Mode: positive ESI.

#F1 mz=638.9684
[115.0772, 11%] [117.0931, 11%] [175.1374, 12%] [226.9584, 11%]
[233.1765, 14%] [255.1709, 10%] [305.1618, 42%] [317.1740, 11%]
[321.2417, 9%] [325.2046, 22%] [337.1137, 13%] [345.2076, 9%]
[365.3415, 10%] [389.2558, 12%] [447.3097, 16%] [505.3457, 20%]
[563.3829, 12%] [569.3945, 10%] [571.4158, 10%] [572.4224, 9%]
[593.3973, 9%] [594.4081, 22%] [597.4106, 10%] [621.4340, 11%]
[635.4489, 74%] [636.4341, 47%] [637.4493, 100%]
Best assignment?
Small ions: 117.0931 C6H13O2+, 115.0772 C6H11O2+. Formula: undetermined. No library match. Observed at 519 s.

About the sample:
Species: Homo sapiens
Instrument: impact
This injection: method: C18 reverse phase, positive ESI, Bruker Maxis Impact; extract: methanol-water (1:1); clinical group: healthy; material: feces
Project: SEED Grants - - Fecal
